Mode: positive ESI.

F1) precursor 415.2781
**major [above 15% of base peak]** 415.280 [precursor],397.310,357.279,119.085 [C9H11+]
**minor [below 15%]** 107.085 [C8H11+],147.117 [C11H15+],95.085 [C7H11+],159.117 [C12H15+],145.101 [C11H13+],133.101
Annotation: Ion formula C24H40NaO4+; adduct and structure open. Likely class: Steroids and steroid derivatives. Estimated probability 1.00. tR 298 s.

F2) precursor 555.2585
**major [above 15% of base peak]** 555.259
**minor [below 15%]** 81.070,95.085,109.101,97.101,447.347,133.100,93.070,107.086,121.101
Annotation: Fragments with one fitting formula: 109.101 C8H13+, 107.086 C8H11+, 97.101 C7H13+, 95.085 C7H11+, 93.070 C7H9+, 81.070 C6H9+. tR 297 s.

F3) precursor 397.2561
**major [above 15% of base peak]** 397.256 [precursor],357.279,339.268
**minor [below 15%]** 215.179 [C16H23+],321.257,81.070 [C6H9+],95.085 [C7H11+],195.138 [C12H19O2+],229.195 [C17H25+],175.148 [C13H19+]
Annotation: Ion C20H38NaO6+, likely [M+Na]+ of C20H38O6; structure open. Another ion of the same compound would help confirm this. Estimated probability 0.84. tR 297 s.

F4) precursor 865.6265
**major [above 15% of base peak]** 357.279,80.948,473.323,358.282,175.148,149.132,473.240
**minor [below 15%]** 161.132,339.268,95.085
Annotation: Fragments with one fitting formula: 161.132 C12H17+, 149.132 C11H17+, 95.085 C7H11+. tR 299 s.

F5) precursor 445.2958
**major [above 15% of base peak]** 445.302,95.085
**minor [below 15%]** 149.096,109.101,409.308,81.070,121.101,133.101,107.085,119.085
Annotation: Fragments with one fitting formula: 119.085 C9H11+, 109.101 C8H13+, 107.085 C8H11+, 95.085 C7H11+, 81.070 C6H9+. Candidate ion formulas, none certain: C27H41O5+ 0.24. tR 294 s.

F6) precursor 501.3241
**major [above 15% of base peak]** 95.086 [C7H11+],220.133,147.117 [C11H15+],133.101,121.101,93.070 [C7H9+],145.101 [C11H13+],109.101 [C8H13+],81.070 [C6H9+],119.085 [C9H11+]
Annotation: Ion formula C30H45O6+; adduct and structure open. A better scan would help confirm this. Estimated probability 0.96. tR 294 s.

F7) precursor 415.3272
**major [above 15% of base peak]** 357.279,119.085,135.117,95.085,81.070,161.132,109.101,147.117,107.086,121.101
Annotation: Fragments with one fitting formula: 161.132 C12H17+, 147.117 C11H15+, 135.117 C10H15+, 119.085 C9H11+, 109.101 C8H13+, 107.086 C8H11+, 95.085 C7H11+, 81.070 C6H9+. tR 296 s.

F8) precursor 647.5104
**major [above 15% of base peak]** 279.231 [C18H31O2+],297.242 [C18H33O3+],95.085 [C7H11+],81.070 [C6H9+],261.221 [C18H29O+],109.101 [C8H13+],280.235
**minor [below 15%]** 67.055 [C5H7+],123.117 [C9H15+],121.101
Annotation: Best ion formula, uncertain: C36H71O9+. Another ion of the same compound would help confirm this. Estimated probability 0.78. tR 296 s.

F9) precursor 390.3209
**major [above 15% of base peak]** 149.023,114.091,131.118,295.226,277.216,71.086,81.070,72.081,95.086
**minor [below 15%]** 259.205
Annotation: Fragments with one fitting formula: 95.086 C7H11+, 81.070 C6H9+, 72.081 C4H10N+, 71.086 C5H11+. tR 293 s.

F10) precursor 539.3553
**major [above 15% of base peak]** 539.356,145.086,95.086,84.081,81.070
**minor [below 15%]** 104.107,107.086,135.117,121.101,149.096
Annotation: Fragments with one fitting formula: 135.117 C10H15+, 107.086 C8H11+, 104.107 C5H14NO+, 95.086 C7H11+, 84.081 C5H10N+, 81.070 C6H9+. Often a marker: 104.107 (choline), 84.081 (lysine or pipecolate immonium); isomers are possible. tR 294 s.

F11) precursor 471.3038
**major [above 15% of base peak]** 471.307 [precursor],95.085 [C7H11+],109.101 [C8H13+],453.295 [C27H42NaO4+ (H2O lost)],121.101,173.132 [C13H17+],145.101 [C11H13+],159.117 [C12H15+],149.132 [C11H17+],147.116 [C11H15+]
Annotation: Ion C27H44NaO5+, likely [M+Na]+ of C27H44O5; structure open. Likely class: Steroids and steroid derivatives. Another ion of the same compound would help confirm this. Estimated probability 0.84. tR 293 s.

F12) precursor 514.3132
**major [above 15% of base peak]** 124.039 [C6H6NO2+]
**minor [below 15%]** 140.068,341.305,355.263 [C24H35O2+],95.085 [C7H11+],497.322,125.043,81.070 [C6H9+],109.101 [C8H13+],342.308
Annotation: Tentatively CC(CCC(=O)O)C1CCC2C3C(O)CC4CC(OC(=O)c5ccncc5)CCC4(C)C3CC(O)C12C or a related isomer (C30H43NO6, [M+H]+). Likely class: Steroids and steroid derivatives. Estimated probability 0.50. tR 297 s.
Structure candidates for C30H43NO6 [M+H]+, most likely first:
CC(CCC(=O)O)C1CCC2C3C(O)CC4CC(OC(=O)c5ccncc5)CCC4(C)C3CC(O)C12C: 0.40
CC(CCC(=O)O)C1CCC2C3C(O)CC4CC(OC(=O)c5cccnc5)CCC4(C)C3CC(O)C12C (in silico): 0.06
other: 0.54

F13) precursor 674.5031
**major [above 15% of base peak]** 59.050 [C3H7O+],117.091 [C6H13O2+],86.096
**minor [below 15%]** 214.144 [C11H20NO3+],175.133 [C9H19O3+],116.071,244.118 [C11H18NO5+],186.148 [C10H20NO2+],196.133 [C11H18NO2+],57.034 [C3H5O+]
Annotation: Ion formula C33H72NO12+; adduct and structure open. Likely class: Organooxygen compounds. A better scan would help confirm this. Estimated probability 0.95. tR 294 s.

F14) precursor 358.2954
**major [above 15% of base peak]** 305.246 [C20H33O2+ (2 H2O + NH3 lost)],121.101,135.117 [C10H15+],81.070 [C6H9+],95.085 [C7H11+],107.085 [C8H11+],149.133 [C11H17+],109.101 [C8H13+],147.117 [C11H15+],161.133 [C12H17+]
Annotation: Ion C20H40NO4+, likely [M+NH4]+ of C20H36O4; structure open. A better scan would help confirm this. Estimated probability 0.85. tR 293 s.

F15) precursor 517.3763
**major [above 15% of base peak]** 229.143 [C12H21O4+],147.117 [C11H15+],184.073 [C9H12O4+•],517.380,104.107,165.127 [C11H17O+]
**minor [below 15%]** 230.147,81.070 [C6H9+],193.122 [C12H17O2+],175.112 [C12H15O+]
Annotation: Best ion formula, uncertain: C28H53O8+. A better scan would help confirm this. Estimated probability 0.72. tR 294 s.

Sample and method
Sample origin: Mus musculus
MS platform: Q Exactive
Preparation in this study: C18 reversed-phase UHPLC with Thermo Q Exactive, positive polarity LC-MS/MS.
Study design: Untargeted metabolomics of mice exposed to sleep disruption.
Strain: C57BL/6N
Method: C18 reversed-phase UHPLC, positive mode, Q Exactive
Treatment: sleep disruption (group not specified)
Dataset: ONR MouseStudy
Keywords: Sleep disruption
